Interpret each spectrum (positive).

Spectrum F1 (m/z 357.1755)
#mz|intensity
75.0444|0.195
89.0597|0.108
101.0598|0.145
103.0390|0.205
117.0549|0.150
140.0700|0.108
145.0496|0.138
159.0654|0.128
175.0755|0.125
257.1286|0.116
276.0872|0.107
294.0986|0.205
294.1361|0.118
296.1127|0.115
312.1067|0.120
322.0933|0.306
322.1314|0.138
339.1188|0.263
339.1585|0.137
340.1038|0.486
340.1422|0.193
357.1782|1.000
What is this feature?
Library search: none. No formula scored well. Fragments with one fitting formula: 145.0496 C6H9O4+, 117.0549 C5H9O3+, 103.0390 C4H7O3+, 101.0598 C5H9O2+, 89.0597 C4H9O2+, 75.0444 C3H7O2+. Commonly read as 89.0597 (polyethylene glycol unit), though other structures fit. Observed at 2.6 min.

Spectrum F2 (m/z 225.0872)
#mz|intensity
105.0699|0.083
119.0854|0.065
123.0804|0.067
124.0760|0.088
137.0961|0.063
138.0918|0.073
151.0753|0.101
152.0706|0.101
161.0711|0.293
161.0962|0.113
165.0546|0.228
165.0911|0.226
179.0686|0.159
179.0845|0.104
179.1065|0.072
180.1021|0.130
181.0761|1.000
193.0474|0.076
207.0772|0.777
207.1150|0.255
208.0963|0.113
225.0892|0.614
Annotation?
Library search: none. No formula scored well. Mass differences fit H2O to 207.0772, CH2O2 + H2O to 161.0711. Fragments with one fitting formula: 152.0706 C8H10NO2+, 138.0918 C8H12NO+, 137.0961 C9H13O+, 124.0760 C7H10NO+, 123.0804 C8H11O+, 119.0854 C9H11+, 105.0699 C8H9+. Observed at 3.0 min.

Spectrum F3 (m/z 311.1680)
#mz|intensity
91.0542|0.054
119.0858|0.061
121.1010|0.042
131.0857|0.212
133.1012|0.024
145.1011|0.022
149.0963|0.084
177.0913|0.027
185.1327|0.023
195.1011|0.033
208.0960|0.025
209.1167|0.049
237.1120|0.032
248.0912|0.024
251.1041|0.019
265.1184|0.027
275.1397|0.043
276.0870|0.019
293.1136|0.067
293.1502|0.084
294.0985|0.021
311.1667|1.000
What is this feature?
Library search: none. No formula scored well. Fragments with one fitting formula: 149.0963 C10H13O+, 145.1011 C11H13+, 133.1012 C10H13+, 131.0857 C10H11+, 121.1010 C9H13+, 119.0858 C9H11+, 91.0542 C7H7+. Commonly read as 91.0542 (benzyl or tropylium), though other structures fit. Observed at 2.3 min.

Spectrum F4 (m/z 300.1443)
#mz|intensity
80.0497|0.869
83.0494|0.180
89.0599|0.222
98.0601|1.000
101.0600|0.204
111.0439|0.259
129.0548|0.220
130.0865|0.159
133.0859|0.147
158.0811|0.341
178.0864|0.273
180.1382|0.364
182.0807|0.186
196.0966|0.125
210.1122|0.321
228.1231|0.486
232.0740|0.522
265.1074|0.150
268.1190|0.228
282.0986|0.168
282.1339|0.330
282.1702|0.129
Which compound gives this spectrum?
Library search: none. No formula scored well. Mass differences fit H2O to 282.1339, CH4O to 268.1190, H2O + NH3 to 265.1074. Fragments with one fitting formula: 158.0811 C7H12NO3+, 133.0859 C6H13O3+, 130.0865 C6H12NO2+, 129.0548 C6H9O3+, 111.0439 C6H7O2+, 101.0600 C5H9O2+, 98.0601 C5H8NO+, 89.0599 C4H9O2+, 83.0494 C5H7O+, 80.0497 C5H6N+. Commonly read as 89.0599 (polyethylene glycol unit), though other structures fit. Observed at 2.4 min.

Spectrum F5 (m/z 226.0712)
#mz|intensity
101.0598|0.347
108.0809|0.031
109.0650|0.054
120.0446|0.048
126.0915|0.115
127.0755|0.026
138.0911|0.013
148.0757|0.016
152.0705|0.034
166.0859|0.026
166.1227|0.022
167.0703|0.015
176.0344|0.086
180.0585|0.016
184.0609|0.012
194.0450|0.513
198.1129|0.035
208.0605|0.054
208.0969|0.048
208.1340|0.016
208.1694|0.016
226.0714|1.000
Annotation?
Ion formula probably C10H12NO5+. This spectrum alone may not be enough to confirm it. Observed at 2.9 min.
Annotated peaks: 226.0714 = C10H12NO5+ (precursor); 208.0605 = C10H10NO4+ (loss of H2O); 194.0450 = C9H8NO4+ (loss of CH4O); 176.0344 = C9H6NO3+ (loss of CH6O2); 152.0705 = C8H10NO2+ (loss of C2H2O3); 127.0755 = C7H11O2+ (loss of C3HNO3); 126.0915 = C7H12NO+ (loss of C3O4); 120.0446 = C7H6NO+ (loss of C3H6O4); 109.0650 = C7H9O+ (loss of C3H3NO4); 108.0809 = C7H10N+ (loss of C3H2O5); 101.0598 = C5H9O2+ (loss of C5H3NO3)

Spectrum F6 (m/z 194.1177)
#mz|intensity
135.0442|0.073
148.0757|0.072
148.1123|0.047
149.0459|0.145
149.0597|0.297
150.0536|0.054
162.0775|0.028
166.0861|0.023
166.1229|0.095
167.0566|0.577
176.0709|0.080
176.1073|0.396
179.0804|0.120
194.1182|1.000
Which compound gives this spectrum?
Ion C11H16NO2+, likely [M+H]+ of C11H15NO2; structure open. Observed at 3.0 min.
Annotated peaks: 194.1182 = C11H16NO2+ (precursor); 176.1073 = C11H14NO+ (loss of H2O); 166.1229 = C10H16NO+ (loss of CO); 166.0861 = C9H12NO2+ (loss of C2H4); 149.0597 = C9H9O2+ (loss of C2H7N); 148.1123 = C10H14N+ (loss of CH2O2); 148.0757 = C9H10NO+ (loss of C2H6O); 135.0442 = C8H7O2+ (loss of C3H9N)
Ranked candidates for C11H17NO3 [M+H-H2O]+: Dioxethedrin, CCNC(C)C(O)c1ccc(O)c(O)c1, p=10%; other, p=90%

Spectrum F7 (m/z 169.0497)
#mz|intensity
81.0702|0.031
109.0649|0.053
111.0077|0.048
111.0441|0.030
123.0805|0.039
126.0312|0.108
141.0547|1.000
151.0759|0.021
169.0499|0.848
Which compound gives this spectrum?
Tentatively 2,6-Dimethoxyquinone, COC1=CC(=O)C=C(OC)C1=O (C8H8O4, [M+H]+). Likely class: Organooxygen compounds. Observed at 3.0 min.
Annotated peaks: 169.0499 = C8H9O4+ (precursor); 141.0547 = C7H9O3+ (loss of CO); 126.0312 = C6H6O3+•; 111.0077 = C5H3O3+ (loss of C3H6O)
Ranked candidates for C8H8O4 [M+H]+: 2,6-Dimethoxyquinone, COC1=CC(=O)C=C(OC)C1=O, p=68%; 2,5-Dimethoxy-1,4-benzoquinone, COC1=CC(=O)C(OC)=CC1=O, p=8%; 4,5-dimethoxycyclohexa-3,5-diene-1,2-dione, COC1=CC(=O)C(=O)C=C1OC, p=7%; 3,5-dimethoxycyclohexa-3,5-diene-1,2-dione, COC1=CC(=O)C(=O)C(OC)=C1, p=3%; other, p=14%

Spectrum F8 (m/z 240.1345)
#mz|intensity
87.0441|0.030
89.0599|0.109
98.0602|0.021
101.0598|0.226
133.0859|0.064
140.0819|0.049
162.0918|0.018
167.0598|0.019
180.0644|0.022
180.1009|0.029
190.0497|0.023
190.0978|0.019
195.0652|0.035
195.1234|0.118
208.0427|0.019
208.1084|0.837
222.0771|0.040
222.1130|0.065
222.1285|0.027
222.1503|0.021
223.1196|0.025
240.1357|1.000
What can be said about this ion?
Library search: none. Ranked ion formulas (unconfirmed): C11H18N3O3+ (score 0.41, explains 55%). Mass differences fit CH4O to 208.1084. Fragments with one fitting formula: 140.0819 C6H10N3O+, 133.0859 C6H13O3+, 101.0598 C5H9O2+, 89.0599 C4H9O2+. Observed at 2.6 min.

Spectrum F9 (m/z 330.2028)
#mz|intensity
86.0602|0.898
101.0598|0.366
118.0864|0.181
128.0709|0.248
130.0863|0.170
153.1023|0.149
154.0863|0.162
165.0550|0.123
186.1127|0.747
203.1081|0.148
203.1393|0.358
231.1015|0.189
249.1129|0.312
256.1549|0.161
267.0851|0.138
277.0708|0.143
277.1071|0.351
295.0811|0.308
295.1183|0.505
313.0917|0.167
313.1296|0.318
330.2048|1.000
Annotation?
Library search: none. No formula scored well. Fragments with one fitting formula: 154.0863 C8H12NO2+, 153.1023 C8H13N2O+, 130.0863 C6H12NO2+, 128.0709 C6H10NO2+, 118.0864 C5H12NO2+, 101.0598 C5H9O2+, 86.0602 C4H8NO+. Observed at 3.1 min.

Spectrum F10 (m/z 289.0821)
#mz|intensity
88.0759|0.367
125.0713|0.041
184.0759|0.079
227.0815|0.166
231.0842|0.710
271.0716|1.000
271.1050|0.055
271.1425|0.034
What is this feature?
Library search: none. No formula scored well. Mass differences fit H2O to 271.0716. Fragments with one fitting formula: 88.0759 C4H10NO+. Observed at 2.5 min.

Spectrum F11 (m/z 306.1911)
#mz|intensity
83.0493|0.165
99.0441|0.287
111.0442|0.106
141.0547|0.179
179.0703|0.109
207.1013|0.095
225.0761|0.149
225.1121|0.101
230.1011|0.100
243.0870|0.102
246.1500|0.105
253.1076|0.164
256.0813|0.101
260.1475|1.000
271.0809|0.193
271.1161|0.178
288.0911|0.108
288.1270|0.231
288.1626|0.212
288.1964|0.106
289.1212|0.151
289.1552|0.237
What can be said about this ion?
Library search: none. No formula scored well. Fragments with one fitting formula: 99.0441 C5H7O2+, 83.0493 C5H7O+. Observed at 2.5 min.

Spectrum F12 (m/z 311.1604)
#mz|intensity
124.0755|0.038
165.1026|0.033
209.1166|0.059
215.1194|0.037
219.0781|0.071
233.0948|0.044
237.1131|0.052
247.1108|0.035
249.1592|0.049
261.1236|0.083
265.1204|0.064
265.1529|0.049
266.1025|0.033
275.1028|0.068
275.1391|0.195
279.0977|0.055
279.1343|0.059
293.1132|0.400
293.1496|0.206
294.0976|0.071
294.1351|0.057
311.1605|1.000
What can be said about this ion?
Ion formula C15H23N2O5+; adduct and structure open. Another ion of the same compound would help confirm this. Observed at 2.7 min.

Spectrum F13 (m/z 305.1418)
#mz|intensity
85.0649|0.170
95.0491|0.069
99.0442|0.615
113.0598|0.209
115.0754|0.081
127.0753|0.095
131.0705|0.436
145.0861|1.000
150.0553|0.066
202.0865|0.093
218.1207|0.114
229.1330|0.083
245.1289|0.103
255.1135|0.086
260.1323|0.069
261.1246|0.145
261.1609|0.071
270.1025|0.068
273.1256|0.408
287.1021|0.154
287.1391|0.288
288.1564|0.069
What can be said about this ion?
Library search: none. Ranked ion formulas (unconfirmed): C14H25O5S+ (score 0.11, explains 49%). Fragments with one fitting formula: 145.0861 C7H13O3+, 131.0705 C6H11O3+, 127.0753 C7H11O2+, 115.0754 C6H11O2+, 113.0598 C6H9O2+, 99.0442 C5H7O2+, 95.0491 C6H7O+, 85.0649 C5H9O+. Observed at 2.8 min.

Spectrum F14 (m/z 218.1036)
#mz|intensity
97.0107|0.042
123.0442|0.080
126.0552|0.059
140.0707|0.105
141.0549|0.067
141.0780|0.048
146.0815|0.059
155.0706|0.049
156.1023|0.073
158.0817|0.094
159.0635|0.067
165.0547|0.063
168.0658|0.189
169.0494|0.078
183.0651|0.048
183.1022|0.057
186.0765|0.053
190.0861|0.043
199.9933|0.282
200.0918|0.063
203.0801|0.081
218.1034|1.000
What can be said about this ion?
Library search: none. No formula scored well. Mass differences fit CH4O to 186.0765, C2H4O2 to 158.0817. Fragments with one fitting formula: 158.0817 C7H12NO3+, 156.1023 C8H14NO2+, 155.0706 C8H11O3+, 146.0815 C6H12NO3+, 141.0549 C7H9O3+, 140.0707 C7H10NO2+, 126.0552 C6H8NO2+. Observed at 2.6 min.

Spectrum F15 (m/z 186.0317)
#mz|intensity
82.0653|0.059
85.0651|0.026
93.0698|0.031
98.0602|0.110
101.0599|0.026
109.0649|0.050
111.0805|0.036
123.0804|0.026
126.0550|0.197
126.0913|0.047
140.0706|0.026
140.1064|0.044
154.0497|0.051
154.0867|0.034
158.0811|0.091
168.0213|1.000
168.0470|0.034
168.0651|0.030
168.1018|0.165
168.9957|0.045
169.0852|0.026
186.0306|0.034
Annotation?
Ion formula probably C8H9ClNO2+. Observed at 2.4 min.
Annotated peaks: 186.0306 = C8H9ClNO2+ (precursor); 168.0213 = C8H7ClNO+ (loss of H2O); 126.0550 = C6H8NO2+ (loss of C2HCl); 109.0649 = C7H9O+ (loss of CClNO); 98.0602 = C5H8NO+ (loss of C3HClO); 82.0653 = C5H8N+ (loss of C3HClO2)

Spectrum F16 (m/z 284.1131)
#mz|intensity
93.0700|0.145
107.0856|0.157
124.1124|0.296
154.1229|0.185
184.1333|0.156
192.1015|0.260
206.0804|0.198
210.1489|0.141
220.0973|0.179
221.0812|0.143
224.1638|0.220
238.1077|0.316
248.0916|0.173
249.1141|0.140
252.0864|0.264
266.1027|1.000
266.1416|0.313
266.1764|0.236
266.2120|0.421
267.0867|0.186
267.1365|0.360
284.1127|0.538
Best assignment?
Ion formula C13H18NO6+; adduct and structure open. This scan alone may not settle the call. Observed at 3.1 min.
Annotated peaks: 284.1127 = C13H18NO6+ (precursor); 267.0867 = C13H15O6+ (loss of NH3); 266.1027 = C13H16NO5+ (loss of H2O); 252.0864 = C12H14NO5+ (loss of CH4O); 248.0916 = C13H14NO4+ (loss of 2 H2O); 238.1077 = C12H16NO4+ (loss of CH2O2); 221.0812 = C12H13O4+ (loss of CH5NO2); 220.0973 = C12H14NO3+ (loss of CH2O2 + H2O); 206.0804 = C11H12NO3+ (loss of C2H6O3); 192.1015 = C11H14NO2+ (loss of C2H4O4); 184.1333 = C10H18NO2+ (loss of C3O4); 154.1229 = C9H16NO+ (loss of C4H2O5); 124.1124 = C8H14N+ (loss of C5H4O6); 107.0856 = C8H11+ (loss of C5H7NO6); 93.0700 = C7H9+ (loss of C6H9NO6)
Ranked candidates for C13H17NO6 [M+H]+: COc1ncc(C)cc1CCC(O)(CC(=O)O)C(=O)O, p=26%; other, p=74%

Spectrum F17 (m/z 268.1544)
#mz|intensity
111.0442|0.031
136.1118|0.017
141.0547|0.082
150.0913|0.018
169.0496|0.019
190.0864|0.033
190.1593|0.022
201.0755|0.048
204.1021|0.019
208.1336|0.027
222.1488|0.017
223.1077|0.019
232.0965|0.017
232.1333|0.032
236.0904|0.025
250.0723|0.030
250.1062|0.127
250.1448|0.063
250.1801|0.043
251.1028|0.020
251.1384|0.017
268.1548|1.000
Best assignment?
Ion formula probably C14H22NO4+. Observed at 2.5 min.
Annotated peaks: 268.1548 = C14H22NO4+ (precursor); 250.1448 = C14H20NO3+ (loss of H2O); 232.1333 = C14H18NO2+ (loss of 2 H2O); 222.1488 = C13H20NO2+ (loss of CH2O2); 208.1336 = C12H18NO2+ (loss of C2H4O2); 204.1021 = C12H14NO2+ (loss of C2H8O2); 190.1593 = C13H20N+ (loss of CH2O4); 190.0864 = C11H12NO2+ (loss of C3H10O2); 169.0496 = C8H9O4+ (loss of C6H13N); 150.0913 = C9H12NO+ (loss of C5H10O3); 141.0547 = C7H9O3+ (loss of C7H13NO); 136.1118 = C9H14N+ (loss of C5H8O4); 111.0442 = C6H7O2+ (loss of C8H15NO2)

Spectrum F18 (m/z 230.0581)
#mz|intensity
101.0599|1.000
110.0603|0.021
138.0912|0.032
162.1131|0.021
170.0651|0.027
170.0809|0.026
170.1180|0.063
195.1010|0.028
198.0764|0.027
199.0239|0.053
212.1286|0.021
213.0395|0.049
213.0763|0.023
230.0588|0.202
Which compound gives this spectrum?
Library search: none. Ranked ion formulas (unconfirmed): C9H13NO4P+ (score 0.31, explains 54%). Fragments with one fitting formula: 101.0599 C5H9O2+. Observed at 3.0 min.

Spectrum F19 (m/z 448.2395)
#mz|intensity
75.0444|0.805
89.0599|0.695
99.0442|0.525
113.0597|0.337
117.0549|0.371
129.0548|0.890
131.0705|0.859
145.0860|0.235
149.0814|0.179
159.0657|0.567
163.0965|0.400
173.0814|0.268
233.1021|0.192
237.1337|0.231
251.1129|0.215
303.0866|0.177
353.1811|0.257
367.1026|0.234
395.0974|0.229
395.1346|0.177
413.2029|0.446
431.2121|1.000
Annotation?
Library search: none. Ranked ion formulas (unconfirmed): C17H38NO12+ (score 0.67, explains 89%). If right, neutral C17H34O12, [M+NH4]+. Under C17H38NO12+: fragments: 431.2121 C17H35O12+, 413.2029 C17H33O11+, 353.1811 C15H29O9+, 237.1337 C10H21O6+, 233.1021 C10H17O6+, 173.0814 C8H13O4+, 163.0965 C7H15O4+, 159.0657 C7H11O4+, 149.0814 C6H13O4+, 145.0860 C7H13O3+, 131.0705 C6H11O3+, 129.0548 C6H9O3+, 117.0549 C5H9O3+, 113.0597 C6H9O2+, 99.0442 C5H7O2+, 89.0599 C4H9O2+, 75.0444 C3H7O2+. Mass differences fit NH3 to 431.2121, H2O + NH3 to 413.2029. Observed at 2.7 min.

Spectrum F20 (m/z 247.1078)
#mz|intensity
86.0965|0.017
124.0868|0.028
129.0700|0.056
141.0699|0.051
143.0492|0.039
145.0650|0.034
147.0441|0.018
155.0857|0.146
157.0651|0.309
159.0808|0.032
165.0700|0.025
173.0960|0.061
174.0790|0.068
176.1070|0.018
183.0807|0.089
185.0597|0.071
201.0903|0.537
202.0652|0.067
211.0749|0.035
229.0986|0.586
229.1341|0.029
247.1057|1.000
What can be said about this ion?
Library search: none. No formula scored well. Fragments with one fitting formula: 155.0857 C12H11+, 141.0699 C11H9+, 129.0700 C10H9+. Observed at 2.2 min.

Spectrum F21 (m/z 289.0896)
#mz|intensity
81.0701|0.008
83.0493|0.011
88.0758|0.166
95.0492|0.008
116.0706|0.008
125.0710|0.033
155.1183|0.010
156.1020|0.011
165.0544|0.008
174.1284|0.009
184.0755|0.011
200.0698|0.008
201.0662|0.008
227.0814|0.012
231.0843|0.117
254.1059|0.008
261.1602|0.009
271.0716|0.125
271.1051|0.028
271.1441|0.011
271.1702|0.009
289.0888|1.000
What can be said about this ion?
Ion formula C10H18NaO8+; adduct and structure open. Another ion of the same compound would help confirm this. Observed at 2.5 min.

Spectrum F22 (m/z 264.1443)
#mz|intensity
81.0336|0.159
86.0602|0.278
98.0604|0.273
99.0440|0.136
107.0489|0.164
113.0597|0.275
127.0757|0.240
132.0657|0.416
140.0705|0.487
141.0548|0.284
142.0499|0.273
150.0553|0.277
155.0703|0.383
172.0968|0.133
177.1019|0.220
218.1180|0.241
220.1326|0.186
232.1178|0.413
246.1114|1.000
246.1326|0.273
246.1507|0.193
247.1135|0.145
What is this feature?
Ion C11H22NO6+, likely [M+H]+ of C11H21NO6; structure open. Observed at 2.8 min.
Annotated peaks: 232.1178 = C10H18NO5+ (loss of CH4O); 172.0968 = C8H14NO3+ (loss of C3H8O3); 155.0703 = C8H11O3+ (loss of C3H11NO3); 150.0553 = C8H8NO2+ (loss of C3H14O4); 142.0499 = C6H8NO3+ (loss of C5H14O3); 141.0548 = C7H9O3+ (loss of C4H13NO3); 140.0705 = C7H10NO2+ (loss of C4H12O4); 132.0657 = C5H10NO3+ (loss of C6H12O3); 127.0757 = C7H11O2+ (loss of C4H11NO4); 113.0597 = C6H9O2+ (loss of C5H13NO4); 107.0489 = C7H7O+ (loss of C4H15NO5); 99.0440 = C5H7O2+ (loss of C6H15NO4); 98.0604 = C5H8NO+ (loss of C6H14O5); 86.0602 = C4H8NO+ (loss of C7H14O5); 81.0336 = C5H5O+ (loss of C6H17NO5)

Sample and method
Source given for the study: Ocean Environmental Samples
Acquired on: Q Exactive
Method: Q Exactive LC-MS
Project: 220420 PlumesBlooms EnvMetabOrbi
